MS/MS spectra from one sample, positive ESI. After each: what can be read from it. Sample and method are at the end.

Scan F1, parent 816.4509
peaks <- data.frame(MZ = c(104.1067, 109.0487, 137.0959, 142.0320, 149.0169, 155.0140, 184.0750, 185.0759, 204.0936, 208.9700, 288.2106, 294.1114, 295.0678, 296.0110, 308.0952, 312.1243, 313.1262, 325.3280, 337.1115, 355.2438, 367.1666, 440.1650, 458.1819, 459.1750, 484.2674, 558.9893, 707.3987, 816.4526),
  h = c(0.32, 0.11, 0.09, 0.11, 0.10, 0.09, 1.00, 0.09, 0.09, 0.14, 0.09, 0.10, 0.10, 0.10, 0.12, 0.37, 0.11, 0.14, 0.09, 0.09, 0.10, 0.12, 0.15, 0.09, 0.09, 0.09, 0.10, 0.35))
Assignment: Fragments with one fitting formula: 109.0487 C3H9O4+, 104.1067 C5H14NO+. Often a marker: 104.1067 (choline); isomers are possible. Formula: undetermined. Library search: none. Elutes at 382 s.

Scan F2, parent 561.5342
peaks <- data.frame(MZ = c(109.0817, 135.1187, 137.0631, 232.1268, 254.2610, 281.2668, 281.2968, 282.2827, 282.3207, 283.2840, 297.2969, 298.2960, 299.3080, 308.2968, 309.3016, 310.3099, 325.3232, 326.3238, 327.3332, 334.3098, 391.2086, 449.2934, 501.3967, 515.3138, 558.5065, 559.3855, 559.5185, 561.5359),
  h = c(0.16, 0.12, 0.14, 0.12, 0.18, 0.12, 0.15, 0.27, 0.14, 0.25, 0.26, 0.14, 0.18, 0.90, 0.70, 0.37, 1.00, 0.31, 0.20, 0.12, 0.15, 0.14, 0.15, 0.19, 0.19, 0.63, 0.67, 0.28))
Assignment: Candidate ion formulas, none certain: C36H69N2O2+ 0.35. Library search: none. Elutes at 662 s.

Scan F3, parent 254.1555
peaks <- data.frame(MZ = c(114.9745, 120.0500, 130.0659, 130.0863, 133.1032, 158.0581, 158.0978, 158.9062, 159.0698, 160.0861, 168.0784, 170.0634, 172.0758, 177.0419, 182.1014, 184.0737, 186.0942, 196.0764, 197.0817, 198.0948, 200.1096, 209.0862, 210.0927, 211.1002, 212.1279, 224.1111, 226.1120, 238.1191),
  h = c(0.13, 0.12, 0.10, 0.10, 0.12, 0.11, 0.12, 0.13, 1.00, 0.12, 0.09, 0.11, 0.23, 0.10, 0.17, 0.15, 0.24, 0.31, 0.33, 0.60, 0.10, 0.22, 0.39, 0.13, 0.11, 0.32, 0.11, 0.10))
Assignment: Best ion formula, uncertain: C17H20NO+. The call may need more than this one scan. Some main peaks are unassigned, so the spectrum may be mixed. Elutes at 331 s.

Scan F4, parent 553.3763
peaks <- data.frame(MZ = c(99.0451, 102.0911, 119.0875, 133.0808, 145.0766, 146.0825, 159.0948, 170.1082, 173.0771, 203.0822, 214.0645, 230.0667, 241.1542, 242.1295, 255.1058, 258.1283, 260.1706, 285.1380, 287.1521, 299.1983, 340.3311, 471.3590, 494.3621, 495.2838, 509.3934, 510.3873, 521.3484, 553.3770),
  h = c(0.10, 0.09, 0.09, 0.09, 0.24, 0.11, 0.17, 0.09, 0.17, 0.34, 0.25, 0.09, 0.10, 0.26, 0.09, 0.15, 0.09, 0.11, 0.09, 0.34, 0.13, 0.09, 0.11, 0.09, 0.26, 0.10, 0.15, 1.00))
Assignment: Neutral losses: CH4O to 521.3484. Fragments with one fitting formula: 99.0451 C5H7O2+. Formula: undetermined. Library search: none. Elutes at 500 s.

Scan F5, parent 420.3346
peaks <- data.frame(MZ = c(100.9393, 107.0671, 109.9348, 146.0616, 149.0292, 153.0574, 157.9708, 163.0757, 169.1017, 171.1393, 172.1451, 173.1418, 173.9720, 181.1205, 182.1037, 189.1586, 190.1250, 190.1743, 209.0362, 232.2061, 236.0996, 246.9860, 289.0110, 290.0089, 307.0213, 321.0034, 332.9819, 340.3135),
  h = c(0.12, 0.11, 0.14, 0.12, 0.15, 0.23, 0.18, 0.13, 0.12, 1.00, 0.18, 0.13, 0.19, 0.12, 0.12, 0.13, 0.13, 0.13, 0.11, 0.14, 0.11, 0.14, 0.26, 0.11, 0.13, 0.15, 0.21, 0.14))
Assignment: Fragments with one fitting formula: 171.1393 C10H19O2+, 169.1017 C13H13+. Formula: undetermined. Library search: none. Elutes at 521 s.

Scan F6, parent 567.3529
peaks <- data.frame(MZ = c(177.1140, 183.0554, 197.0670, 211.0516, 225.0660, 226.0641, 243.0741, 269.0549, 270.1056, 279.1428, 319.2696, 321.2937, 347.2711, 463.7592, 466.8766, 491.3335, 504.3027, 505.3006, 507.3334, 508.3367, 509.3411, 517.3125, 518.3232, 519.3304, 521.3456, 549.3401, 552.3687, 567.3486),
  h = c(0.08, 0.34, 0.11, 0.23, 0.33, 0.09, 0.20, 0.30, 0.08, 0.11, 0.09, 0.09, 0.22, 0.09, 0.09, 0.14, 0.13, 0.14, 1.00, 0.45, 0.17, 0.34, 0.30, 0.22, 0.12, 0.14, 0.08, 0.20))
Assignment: Neutral losses: H2O to 549.3401, CH2O2 to 521.3456, C2H4O2 to 507.3334. Formula: undetermined. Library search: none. Elutes at 490 s.

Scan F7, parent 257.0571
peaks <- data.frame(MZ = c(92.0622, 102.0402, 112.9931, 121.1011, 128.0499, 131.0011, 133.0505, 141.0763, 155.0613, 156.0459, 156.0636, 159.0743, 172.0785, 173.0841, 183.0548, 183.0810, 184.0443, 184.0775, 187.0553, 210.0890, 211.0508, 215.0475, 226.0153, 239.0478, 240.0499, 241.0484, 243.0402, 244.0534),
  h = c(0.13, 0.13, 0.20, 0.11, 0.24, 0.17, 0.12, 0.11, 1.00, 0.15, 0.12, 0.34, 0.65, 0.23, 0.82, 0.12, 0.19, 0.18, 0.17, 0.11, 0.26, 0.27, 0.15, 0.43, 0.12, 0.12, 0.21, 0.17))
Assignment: Best ion formula, uncertain: C13H9N2O4+. A better scan would help confirm this. Some main peaks are unassigned, so the spectrum may be mixed. Elutes at 263 s.

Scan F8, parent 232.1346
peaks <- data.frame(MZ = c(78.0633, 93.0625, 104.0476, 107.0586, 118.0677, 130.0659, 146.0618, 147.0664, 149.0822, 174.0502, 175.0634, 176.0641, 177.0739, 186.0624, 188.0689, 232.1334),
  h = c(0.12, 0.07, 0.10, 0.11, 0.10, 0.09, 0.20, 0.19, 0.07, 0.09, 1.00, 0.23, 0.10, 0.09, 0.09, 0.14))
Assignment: Fragments with one fitting formula: 130.0659 C9H8N+. Candidate ion formulas, none certain: C14H18NO2+ 0.27. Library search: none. Elutes at 553 s.

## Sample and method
Organism listed for the study: Homo sapiens
MS platform: maXis
Study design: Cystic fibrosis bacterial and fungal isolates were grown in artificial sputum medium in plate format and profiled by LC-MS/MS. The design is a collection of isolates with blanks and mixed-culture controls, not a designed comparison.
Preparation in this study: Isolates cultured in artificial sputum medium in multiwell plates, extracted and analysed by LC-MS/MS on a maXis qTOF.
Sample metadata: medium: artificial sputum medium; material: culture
Study: CF Strains ASM Media
